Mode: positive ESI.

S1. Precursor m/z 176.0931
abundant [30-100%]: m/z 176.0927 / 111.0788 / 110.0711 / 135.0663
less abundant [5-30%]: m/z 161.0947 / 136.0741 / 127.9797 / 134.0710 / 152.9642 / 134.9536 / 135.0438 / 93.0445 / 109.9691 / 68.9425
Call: Tentative composition C8H10N5+. Observed at 14.0 min.

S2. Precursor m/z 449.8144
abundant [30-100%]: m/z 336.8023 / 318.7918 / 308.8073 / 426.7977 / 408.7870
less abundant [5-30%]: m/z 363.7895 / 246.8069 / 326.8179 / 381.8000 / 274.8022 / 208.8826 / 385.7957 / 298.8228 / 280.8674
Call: Reads as inorganic or metal-containing ion. Estimated probability 0.80. Observed at 14.2 min.

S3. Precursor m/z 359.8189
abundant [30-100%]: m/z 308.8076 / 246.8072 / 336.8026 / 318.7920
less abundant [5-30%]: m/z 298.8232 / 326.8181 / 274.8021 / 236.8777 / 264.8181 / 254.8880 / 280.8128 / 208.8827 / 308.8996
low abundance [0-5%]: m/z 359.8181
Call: Reads as inorganic or metal-containing ion. Estimated probability 0.80. Observed at 14.1 min.

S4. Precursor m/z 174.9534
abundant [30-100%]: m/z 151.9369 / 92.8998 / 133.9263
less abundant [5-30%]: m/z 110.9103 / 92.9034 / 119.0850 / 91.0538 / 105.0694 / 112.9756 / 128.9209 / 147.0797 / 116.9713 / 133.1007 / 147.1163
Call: Reads as inorganic or metal-containing ion. This scan alone may not settle the call. Estimated probability 0.78. Observed at 14.2 min.

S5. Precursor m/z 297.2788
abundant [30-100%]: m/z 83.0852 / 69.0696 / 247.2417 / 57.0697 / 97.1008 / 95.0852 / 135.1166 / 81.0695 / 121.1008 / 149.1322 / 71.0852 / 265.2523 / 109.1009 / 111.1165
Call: A weak lead: FA 18:1 methyl ester, C19H36O2, [M+H]+. Estimated probability 0.65. Observed at 13.1 min.
Fragment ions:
  57.0697 C4H9+
  69.0696 C5H9+
  71.0852 C5H11+
  81.0695 C6H9+
  83.0852 C6H11+
  95.0852 C7H11+
  97.1008 C7H13+
  109.1009 C8H13+
  111.1165 C8H15+
  121.1008 C9H13+
  135.1166 C10H15+
  149.1322 C11H17+
  247.2417 C18H31+ (loss of CH6O2)
  265.2523 C18H33O+ (loss of CH4O)

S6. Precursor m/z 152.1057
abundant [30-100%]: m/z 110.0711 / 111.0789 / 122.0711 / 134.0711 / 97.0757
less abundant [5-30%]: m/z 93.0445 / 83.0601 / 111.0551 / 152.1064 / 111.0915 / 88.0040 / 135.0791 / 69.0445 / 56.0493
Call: Precursor loses NH3 to 135.0791. By mass alone: 122.0711 C6H8N3+, 111.0915 C6H11N2+, 110.0711 C5H8N3+, 97.0757 C5H9N2+, 93.0445 C5H5N2+, 83.0601 C4H7N2+, 56.0493 C3H6N+. Commonly read as 110.0711 (histidine immonium), though other structures fit. No formula scored well. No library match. Observed at 13.4 min.

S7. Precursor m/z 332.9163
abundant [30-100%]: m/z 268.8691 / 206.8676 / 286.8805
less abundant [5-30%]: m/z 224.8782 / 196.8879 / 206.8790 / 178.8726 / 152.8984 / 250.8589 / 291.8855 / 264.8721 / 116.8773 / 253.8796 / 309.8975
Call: Reads as inorganic or metal-containing ion. Estimated probability 0.80. Observed at 14.0 min.

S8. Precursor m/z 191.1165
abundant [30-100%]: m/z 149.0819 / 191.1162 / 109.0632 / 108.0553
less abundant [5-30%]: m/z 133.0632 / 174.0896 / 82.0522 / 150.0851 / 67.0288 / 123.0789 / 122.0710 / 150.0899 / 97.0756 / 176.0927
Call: Precursor loses NH3 to 174.0896. By mass alone: 149.0819 C7H9N4+, 122.0710 C6H8N3+, 97.0756 C5H9N2+, 67.0288 C3H3N2+. No formula scored well. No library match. Observed at 13.8 min.

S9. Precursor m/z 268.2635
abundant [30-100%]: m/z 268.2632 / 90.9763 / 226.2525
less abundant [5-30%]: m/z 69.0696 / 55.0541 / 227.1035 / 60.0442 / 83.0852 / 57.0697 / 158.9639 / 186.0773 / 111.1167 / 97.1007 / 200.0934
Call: Tentative composition C17H34NO+. Estimated probability 0.80. Observed at 13.4 min.
Fragment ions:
  55.0541 C4H7+
  57.0697 C4H9+
  60.0442 C2H6NO+
  69.0696 C5H9+
  83.0852 C6H11+
  97.1007 C7H13+
  111.1167 C8H15+
  226.2525 C15H32N+ (loss of C2H2O)
  268.2632 C17H34NO+ (precursor)
Ranked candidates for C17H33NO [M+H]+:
  N-[(E)-pentadec-2-enyl]acetamide, CCCCCCCCCCCCC=CCNC(C)=O 0.20
  something else 0.80

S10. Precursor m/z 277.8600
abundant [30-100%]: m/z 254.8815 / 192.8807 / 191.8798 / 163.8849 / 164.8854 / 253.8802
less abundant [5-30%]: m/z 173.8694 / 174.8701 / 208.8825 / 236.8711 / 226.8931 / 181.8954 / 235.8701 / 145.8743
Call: Reads as inorganic or metal-containing ion. Estimated probability 0.80. Observed at 14.2 min.

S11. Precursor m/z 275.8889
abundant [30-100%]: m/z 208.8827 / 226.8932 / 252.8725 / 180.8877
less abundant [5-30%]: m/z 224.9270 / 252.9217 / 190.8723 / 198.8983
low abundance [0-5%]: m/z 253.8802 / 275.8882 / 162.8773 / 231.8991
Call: Reads as inorganic or metal-containing ion. Estimated probability 0.80. Observed at 14.2 min.

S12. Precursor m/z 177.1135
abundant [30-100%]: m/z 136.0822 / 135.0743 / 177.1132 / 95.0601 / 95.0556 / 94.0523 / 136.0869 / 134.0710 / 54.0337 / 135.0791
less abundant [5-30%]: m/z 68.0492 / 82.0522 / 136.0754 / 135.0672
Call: Tentative composition C9H13N4+. Estimated probability 0.82. Observed at 13.2 min.
Fragment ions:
  54.0337 C3H4N+
  68.0492 C4H6N+
  94.0523 C5H6N2+•
  95.0601 C5H7N2+ (loss of C4H6N2)
  134.0710 C7H8N3+ (loss of C2H5N)
  135.0672 C6H7N4+ (loss of C3H6)
  135.0791 C7H9N3+•
  136.0869 C7H10N3+ (loss of C2H3N)
  177.1132 C9H13N4+ (precursor)

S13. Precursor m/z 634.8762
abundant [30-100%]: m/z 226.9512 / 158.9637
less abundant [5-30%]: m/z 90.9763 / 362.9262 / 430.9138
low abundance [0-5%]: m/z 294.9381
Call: Reads as inorganic or metal-containing ion. Estimated probability 0.80. Observed at 13.9 min.

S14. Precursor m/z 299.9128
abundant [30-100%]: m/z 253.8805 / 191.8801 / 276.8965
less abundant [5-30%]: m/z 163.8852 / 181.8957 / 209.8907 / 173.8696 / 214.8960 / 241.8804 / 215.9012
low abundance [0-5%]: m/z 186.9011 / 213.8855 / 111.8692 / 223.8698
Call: Reads as inorganic or metal-containing ion. Estimated probability 0.80. Observed at 14.3 min.

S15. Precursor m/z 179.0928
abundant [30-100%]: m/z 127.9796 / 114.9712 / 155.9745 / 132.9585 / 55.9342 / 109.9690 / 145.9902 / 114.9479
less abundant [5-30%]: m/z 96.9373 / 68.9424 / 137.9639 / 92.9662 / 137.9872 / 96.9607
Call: Composition C8H11N4O+; not identified further. This scan alone may not settle the call. Some main peaks are unassigned, so the spectrum may be mixed. Observed at 14.0 min.

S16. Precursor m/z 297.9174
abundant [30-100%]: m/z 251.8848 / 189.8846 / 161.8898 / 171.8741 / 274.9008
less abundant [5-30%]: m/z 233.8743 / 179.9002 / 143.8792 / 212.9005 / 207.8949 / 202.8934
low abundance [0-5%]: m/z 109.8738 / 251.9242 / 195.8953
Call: Reads as inorganic or metal-containing ion. Estimated probability 0.80. Observed at 14.2 min.

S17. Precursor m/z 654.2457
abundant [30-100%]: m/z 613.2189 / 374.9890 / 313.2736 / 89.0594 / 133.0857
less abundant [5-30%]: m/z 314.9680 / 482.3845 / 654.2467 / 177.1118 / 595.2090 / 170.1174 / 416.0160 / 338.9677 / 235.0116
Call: By mass alone: 170.1174 C9H16NO2+, 133.0857 C6H13O3+, 89.0594 C4H9O2+. Commonly read as 133.0857 (polyethylene glycol unit), 89.0594 (polyethylene glycol unit), though other structures fit. No formula scored well. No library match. Observed at 14.0 min.

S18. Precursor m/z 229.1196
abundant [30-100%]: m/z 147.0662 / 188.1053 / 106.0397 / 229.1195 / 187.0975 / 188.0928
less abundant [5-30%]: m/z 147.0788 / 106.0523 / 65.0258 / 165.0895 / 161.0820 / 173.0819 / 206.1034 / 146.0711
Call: Tentative composition C11H13N6+. Estimated probability 0.57. Observed at 13.7 min.
Fragment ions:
  65.0258 C4H3N+•
  106.0397 C5H4N3+
  106.0523 C6H6N2+•
  146.0711 C8H8N3+ (loss of C3H5N3)
  147.0662 C7H7N4+ (loss of C4H6N2)
  147.0788 C8H9N3+•
  161.0820 C8H9N4+ (loss of C3H4N2)
  173.0819 C9H9N4+ (loss of C2H4N2)
  187.0975 C10H11N4+ (loss of CH2N2)
  188.0928 C9H10N5+ (loss of C2H3N)
  188.1053 C10H12N4+•
  229.1195 C11H13N6+ (precursor)

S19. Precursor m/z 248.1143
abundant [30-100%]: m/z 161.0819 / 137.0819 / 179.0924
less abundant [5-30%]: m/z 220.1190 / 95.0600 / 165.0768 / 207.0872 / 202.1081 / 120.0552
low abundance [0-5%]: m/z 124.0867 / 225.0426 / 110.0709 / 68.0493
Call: Tentative composition C11H14N5O2+. Estimated probability 0.61. Observed at 13.5 min.
Fragment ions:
  95.0600 C5H7N2+
  120.0552 C6H6N3+
  124.0867 C6H10N3+
  137.0819 C6H9N4+
  161.0819 C8H9N4+ (loss of C3H5NO2)
  165.0768 C7H9N4O+ (loss of C4H5NO)
  179.0924 C8H11N4O+ (loss of C3H3NO)
  202.1081 C10H12N5+ (loss of CH2O2)
  207.0872 C9H11N4O2+ (loss of C2H3N)
  220.1190 C10H14N5O+ (loss of CO)

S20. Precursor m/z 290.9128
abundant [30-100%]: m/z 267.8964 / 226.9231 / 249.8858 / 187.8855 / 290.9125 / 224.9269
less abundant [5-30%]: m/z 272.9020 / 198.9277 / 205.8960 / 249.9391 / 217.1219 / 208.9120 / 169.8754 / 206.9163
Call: Reads as inorganic or metal-containing ion. Estimated probability 0.80. Observed at 14.1 min.

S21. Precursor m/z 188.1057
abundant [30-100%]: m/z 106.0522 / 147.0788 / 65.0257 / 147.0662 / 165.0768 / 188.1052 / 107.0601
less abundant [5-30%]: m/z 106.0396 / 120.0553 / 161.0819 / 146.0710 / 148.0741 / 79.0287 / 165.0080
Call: By mass alone: 161.0819 C8H9N4+, 147.0662 C7H7N4+, 146.0710 C8H8N3+, 120.0553 C6H6N3+. No formula scored well. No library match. Observed at 13.7 min.

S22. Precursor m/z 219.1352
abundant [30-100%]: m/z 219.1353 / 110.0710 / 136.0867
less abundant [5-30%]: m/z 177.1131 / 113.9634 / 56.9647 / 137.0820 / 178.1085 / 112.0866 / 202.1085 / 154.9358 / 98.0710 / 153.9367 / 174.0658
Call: Composition C10H15N6+; not identified further. This scan alone may not settle the call. Estimated probability 0.98. Observed at 14.0 min.
Fragment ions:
  98.0710 C4H8N3+
  110.0710 C5H8N3+
  112.0866 C5H10N3+
  136.0867 C7H10N3+ (loss of C3H5N3)
  137.0820 C6H9N4+ (loss of C4H6N2)
  178.1085 C8H12N5+ (loss of C2H3N)
  202.1085 C10H12N5+ (loss of NH3)
  219.1353 C10H15N6+ (precursor)

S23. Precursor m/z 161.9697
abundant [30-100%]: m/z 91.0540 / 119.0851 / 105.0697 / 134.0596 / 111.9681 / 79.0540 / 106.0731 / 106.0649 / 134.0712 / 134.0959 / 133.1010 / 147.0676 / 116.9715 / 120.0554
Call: No formula scored well. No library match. Observed at 14.0 min.

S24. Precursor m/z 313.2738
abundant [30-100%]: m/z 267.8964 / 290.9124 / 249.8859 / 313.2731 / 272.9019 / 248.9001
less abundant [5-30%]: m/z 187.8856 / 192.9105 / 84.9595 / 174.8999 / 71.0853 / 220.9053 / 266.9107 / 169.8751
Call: Tentative composition C19H37O3+. Some main peaks are unassigned, so the spectrum may be mixed. Observed at 14.1 min.

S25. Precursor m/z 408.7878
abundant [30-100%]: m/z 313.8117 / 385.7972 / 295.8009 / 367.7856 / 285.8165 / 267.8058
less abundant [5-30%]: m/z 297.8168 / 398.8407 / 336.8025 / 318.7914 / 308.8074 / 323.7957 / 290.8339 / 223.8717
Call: Reads as inorganic or metal-containing ion. Estimated probability 0.80. Observed at 14.2 min.

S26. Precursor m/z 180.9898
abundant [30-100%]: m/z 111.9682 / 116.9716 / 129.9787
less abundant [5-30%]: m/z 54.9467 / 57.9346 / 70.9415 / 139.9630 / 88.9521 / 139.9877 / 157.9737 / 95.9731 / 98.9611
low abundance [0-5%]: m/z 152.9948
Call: Reads as inorganic or metal-containing ion. Estimated probability 0.80. Observed at 14.2 min.

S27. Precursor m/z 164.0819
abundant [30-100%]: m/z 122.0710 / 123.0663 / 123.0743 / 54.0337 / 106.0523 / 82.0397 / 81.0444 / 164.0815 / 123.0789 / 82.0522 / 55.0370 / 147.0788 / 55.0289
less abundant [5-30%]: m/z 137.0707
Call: C8H10N3O+; most likely C8H9N3O as [M+H]+. No structure assigned. Estimated probability 0.72. Observed at 13.6 min.
Fragment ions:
  54.0337 C3H4N+
  55.0289 C2H3N2+
  81.0444 C4H5N2+ (loss of C4H5NO)
  82.0397 C3H4N3+ (loss of C5H6O)
  106.0523 C6H6N2+•
  122.0710 C6H8N3+ (loss of C2H2O)
  123.0789 C6H9N3+•
  137.0707 C7H9N2O+ (loss of HCN)
  147.0788 C8H9N3+•
  164.0815 C8H10N3O+ (precursor)

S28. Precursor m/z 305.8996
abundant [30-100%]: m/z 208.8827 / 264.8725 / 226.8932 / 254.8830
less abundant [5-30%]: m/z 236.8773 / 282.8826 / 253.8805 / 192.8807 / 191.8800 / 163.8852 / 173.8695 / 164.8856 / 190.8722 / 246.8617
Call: Reads as inorganic or metal-containing ion. Estimated probability 0.80. Observed at 14.3 min.

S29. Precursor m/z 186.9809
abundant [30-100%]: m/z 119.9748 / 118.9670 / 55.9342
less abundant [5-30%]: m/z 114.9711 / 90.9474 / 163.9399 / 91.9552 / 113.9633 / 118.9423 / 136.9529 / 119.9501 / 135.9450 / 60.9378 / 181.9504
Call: Reads as inorganic or metal-containing ion. Estimated probability 0.80. Observed at 14.5 min.

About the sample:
Acquired on: Orbitrap Fusion Lumos
Sample: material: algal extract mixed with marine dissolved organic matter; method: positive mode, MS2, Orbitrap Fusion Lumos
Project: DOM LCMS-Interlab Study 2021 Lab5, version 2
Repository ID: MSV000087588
